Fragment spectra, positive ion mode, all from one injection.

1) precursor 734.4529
strong (>30%): 734.4518 [C33H68NO16+ precursor] 215.1282 [C11H19O4+]
medium (5-30%): 133.0862 717.4224 [C33H65O16+ (NH3 lost)] 303.1811 [C15H27O6+] 89.0596 [C4H9O2+] 391.2317 [C19H35O8+] 699.4129 [C33H63O15+ (H2O + NH3 lost)] 259.1526 [C13H23O5+]
weak (<5%): 700.4205
Interpretation: Likely formula C33H64O16 ([M+NH4]+, ion C33H68NO16+). Estimated probability 0.89. Observed at 3.9 min.
Chance of each structure for C33H64O16 [M+NH4]+: O=C(O)CCCCCCCC(=O)OCCOCCOCCOCCOCCOCCOCCOCCOCCOCCOCCOCCO (in silico), p=19% | something else, p=81%

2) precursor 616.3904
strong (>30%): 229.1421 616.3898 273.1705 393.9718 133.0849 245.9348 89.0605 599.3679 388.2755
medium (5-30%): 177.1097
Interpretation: Tentative composition C28H58NO13+. A better scan would help confirm this. Observed at 4.1 min.

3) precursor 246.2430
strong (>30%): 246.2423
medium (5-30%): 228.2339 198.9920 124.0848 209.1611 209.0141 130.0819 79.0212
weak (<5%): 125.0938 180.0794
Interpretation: Tentative composition C14H32NO2+. Observed at 4.1 min.

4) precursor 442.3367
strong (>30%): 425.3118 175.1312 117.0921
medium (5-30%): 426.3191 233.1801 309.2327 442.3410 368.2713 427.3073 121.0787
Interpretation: [M+NH4]+ of C21H44O8, probably PPG (7), CC(O)COC(C)COC(C)COC(C)COC(C)COC(C)COC(C)CO. Observed at 4.0 min.

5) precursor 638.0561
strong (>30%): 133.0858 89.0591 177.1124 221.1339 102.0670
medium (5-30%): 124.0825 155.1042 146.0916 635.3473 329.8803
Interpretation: Fragments with one fitting formula: 146.0916 C5H12N3O2+, 89.0591 C4H9O2+. Observed at 4.0 min.

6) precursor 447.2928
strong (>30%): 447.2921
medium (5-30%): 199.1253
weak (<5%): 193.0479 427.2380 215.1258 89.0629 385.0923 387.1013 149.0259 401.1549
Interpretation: Tentative composition C21H44NaO8+. This ion alone may not settle the call. Observed at 4.0 min.

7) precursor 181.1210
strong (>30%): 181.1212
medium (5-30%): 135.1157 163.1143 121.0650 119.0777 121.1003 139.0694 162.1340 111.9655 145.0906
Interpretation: The ion is C11H17O2+. A better scan would help confirm this. Observed at 4.1 min.

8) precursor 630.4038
strong (>30%): 199.1319 [C11H19O3+] 630.4013 [C29H60NO13+ precursor] 89.0604 [C4H9O2+] 133.0860
medium (5-30%): 177.1126 265.1649 [C12H25O6+] 146.0953 87.0422 159.1038 [C11H13N+•] 229.1501
Interpretation: Likely formula C29H56O13 ([M+NH4]+, ion C29H60NO13+). A better scan would help confirm this. Estimated probability 0.78. Observed at 4.1 min.

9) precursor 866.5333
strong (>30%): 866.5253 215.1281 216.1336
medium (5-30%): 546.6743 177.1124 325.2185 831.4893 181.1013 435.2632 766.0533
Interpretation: The ion is C39H80NO19+. A better scan would help confirm this. Observed at 4.1 min.

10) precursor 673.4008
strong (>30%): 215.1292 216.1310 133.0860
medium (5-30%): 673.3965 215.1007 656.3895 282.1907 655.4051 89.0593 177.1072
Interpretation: Tentative composition C31H61O15+. A better scan would help confirm this. Observed at 3.9 min.

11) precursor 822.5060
strong (>30%): 215.1276 [C11H19O4+] 822.5040 [C37H76NO18+ precursor]
medium (5-30%): 303.1797 [C15H27O6+] 259.1575 [C16H21NO2+•] 216.1329 89.0600 [C4H9O2+] 241.1410 87.0430 [C4H7O2+] 177.1139 197.1209
Interpretation: Likely formula C37H72O18 ([M+NH4]+, ion C37H76NO18+). A better scan would help confirm this. Estimated probability 0.85. Observed at 4.0 min.
Chance of each structure for C37H72O18 [M+NH4]+: O=C(O)CCCCCCCC(=O)OCCOCCOCCOCCOCCOCCOCCOCCOCCOCCOCCOCCOCCOCCO (in silico), p=16% | something else, p=84%

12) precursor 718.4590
strong (>30%): 199.1314 [C11H19O3+] 718.4584 [C33H68NO15+ precursor]
medium (5-30%): 133.0871 89.0595 [C4H9O2+] 200.1340 331.2139 [C20H29NO3+•] 675.0357 416.2569 555.2225 456.6884
Interpretation: Tentative composition C33H68NO15+. A better scan would help confirm this. Estimated probability 0.81. Observed at 4.2 min.

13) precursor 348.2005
strong (>30%): 211.1316 [C12H19O3+ (C4H11NO4 lost)] 151.1114 [C10H15O+ (C6H15NO6 lost)]
medium (5-30%): 121.1006 [C9H13+] 93.0656 267.2379 152.1133 254.2343 212.0264 195.1350 85.0655 [C5H9O+]
Interpretation: Tentative composition C16H30NO7+. Estimated probability 0.60. Observed at 4.2 min.
Chance of each structure for C16H26O7 [M+NH4]+: Iridodial glucoside, CC1=COC(OC2OC(CO)C(O)C(O)C2O)C2C(C)CCC12, p=11% | CC(=O)OCC1OC(C(C)(C)C)C(OC(C)=O)C1COC(C)=O, p=3% | something else, p=86%

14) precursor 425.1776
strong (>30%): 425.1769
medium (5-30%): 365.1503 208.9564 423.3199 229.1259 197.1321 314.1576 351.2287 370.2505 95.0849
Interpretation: Tentative composition C19H30NaO9+. A better scan would help confirm this. Observed at 4.1 min.

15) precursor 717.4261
strong (>30%): 215.1286 [C11H19O4+] 699.4151 [C33H63O15+ (H2O lost)] 133.0859
medium (5-30%): 89.0591 [C4H9O2+] 717.4167 [C33H65O16+ precursor] 441.2705 [C20H41O10+] 683.2526 228.9320 694.7065 714.3882
Interpretation: Tentative composition C33H65O16+. Estimated probability 0.58. Observed at 4.0 min.

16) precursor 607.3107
strong (>30%): 166.0863 [C9H12NO2+] 291.1676
medium (5-30%): 482.2230 607.3130 [C33H43N4O7+ precursor] 148.0735 89.0602 605.3513 273.1596 [C16H21N2O2+] 605.2012 480.2159 [C31H30NO4+ (C2H13N3O3 lost)]
Interpretation: Tentative composition C33H43N4O7+. A better scan would help confirm this. Estimated probability 0.73. Observed at 4.2 min.

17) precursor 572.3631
strong (>30%): 229.1441 [C12H21O4+] 89.0589 [C4H9O2+] 146.0943 133.0863 243.1564 124.0828
medium (5-30%): 177.1124 199.1232 221.1359 214.0337 [C8H8NO6+]
Interpretation: Tentative composition C26H54NO12+. A better scan would help confirm this. Estimated probability 0.80. Observed at 4.1 min.

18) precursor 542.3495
strong (>30%): 199.1326 [C11H19O3+] 133.0860 89.0588 [C4H9O2+] 177.1105 124.0826 542.3571 [C25H52NO11+ precursor]
medium (5-30%): 221.1391 [C10H21O5+] 155.0990 243.1473 87.0455
Interpretation: Tentative composition C25H52NO11+. A better scan would help confirm this. Estimated probability 0.67. Observed at 4.0 min.

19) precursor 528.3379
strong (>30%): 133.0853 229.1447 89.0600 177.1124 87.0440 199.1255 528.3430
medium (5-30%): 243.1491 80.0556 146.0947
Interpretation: Tentative composition C24H50NO11+. Observed at 4.0 min.

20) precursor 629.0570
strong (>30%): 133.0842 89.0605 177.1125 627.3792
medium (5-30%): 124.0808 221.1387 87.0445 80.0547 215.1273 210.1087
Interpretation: Fragments with one fitting formula: 89.0605 C4H9O2+, 87.0445 C4H7O2+. Observed at 3.9 min.

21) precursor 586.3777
strong (>30%): 199.1321 [C11H19O3+] 133.0852 586.3772 [C27H56NO12+ precursor] 177.1119
medium (5-30%): 465.2239 551.3374 346.1884 464.2198 89.0587 [C4H9O2+] 221.1381 [C10H21O5+]
Interpretation: Likely formula C27H52O12 ([M+NH4]+, ion C27H56NO12+). A better scan would help confirm this. Estimated probability 0.73. Observed at 4.1 min.

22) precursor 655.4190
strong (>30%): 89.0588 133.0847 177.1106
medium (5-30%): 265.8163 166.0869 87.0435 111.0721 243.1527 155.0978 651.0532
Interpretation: Fragments with one fitting formula: 166.0869 C9H12NO2+, 89.0588 C4H9O2+, 87.0435 C4H7O2+. Observed at 3.9 min.

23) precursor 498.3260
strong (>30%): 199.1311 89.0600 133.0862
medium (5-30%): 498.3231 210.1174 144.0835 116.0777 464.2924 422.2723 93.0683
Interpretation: Tentative composition C23H48NO10+. A better scan would help confirm this. Observed at 4.0 min.

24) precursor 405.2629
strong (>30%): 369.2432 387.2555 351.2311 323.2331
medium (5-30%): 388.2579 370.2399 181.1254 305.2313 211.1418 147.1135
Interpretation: Likely formula C24H36O5 ([M+H]+, ion C24H37O5+). Observed at 4.1 min.

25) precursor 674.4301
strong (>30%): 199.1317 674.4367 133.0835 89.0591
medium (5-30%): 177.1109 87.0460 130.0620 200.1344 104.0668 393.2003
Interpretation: Fragments with one fitting formula: 89.0591 C4H9O2+. Observed at 4.2 min.

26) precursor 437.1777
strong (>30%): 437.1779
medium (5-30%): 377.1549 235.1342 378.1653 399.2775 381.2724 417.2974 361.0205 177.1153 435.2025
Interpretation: Tentative composition C20H30NaO9+. Observed at 4.2 min.

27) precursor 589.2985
strong (>30%): 589.2990 [C33H41N4O6+ precursor] 346.1936 [C24H26O2+•] 464.2184 465.2229 [C26H31N3O5+•]
medium (5-30%): 406.2066 [C21H30N2O6+•] 348.2089 [C24H28O2+•] 199.1322 [C11H19O3+] 421.2328 [C22H33N2O6+ (C11H8N2 lost)] 133.0857 334.1869 [C18H26N2O4+•]
Interpretation: Likely formula C33H40N4O6 ([M+H]+, ion C33H41N4O6+). A better scan would help confirm this. Estimated probability 0.76. Observed at 4.2 min.
Chance of each structure for C33H40N4O6 [M+H]+: C=CC1=C(C)C(CC2=NC(=Cc3[nH]c(CC4NC(=O)C(C)=C4CC)c(C)c3CCC(=O)O)C(CCC(=O)O)=C2C)NC1=O, p=15% | CCC1=C(C)C(C=c2[nH]c(=Cc3[nH]c(CC4NC(=O)C(C)=C4CC)c(C)c3CCC(=O)O)c(CCC(=O)O)c2C)=NC1=O, p=3% | something else, p=82%

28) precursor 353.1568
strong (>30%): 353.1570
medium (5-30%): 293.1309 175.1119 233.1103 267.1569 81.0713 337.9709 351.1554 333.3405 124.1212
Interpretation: Tentative composition C16H26NaO7+. Observed at 4.2 min.

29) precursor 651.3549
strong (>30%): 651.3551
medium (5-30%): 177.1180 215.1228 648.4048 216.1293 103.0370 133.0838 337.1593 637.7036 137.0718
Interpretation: Tentative composition C29H56NaO14+. This ion alone may not settle the call. Observed at 3.9 min.

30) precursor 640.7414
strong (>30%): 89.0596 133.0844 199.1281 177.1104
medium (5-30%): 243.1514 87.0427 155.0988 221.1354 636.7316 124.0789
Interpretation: Fragments with one fitting formula: 89.0596 C4H9O2+. Observed at 3.9 min.

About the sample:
Sample origin: Homo sapiens
MS platform: maXis impact HD
Extract: 90% ethanol-water
Method: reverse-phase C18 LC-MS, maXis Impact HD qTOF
Material: stool (fecal swab)
Project: American Gut Phase 1 - Metabolomics
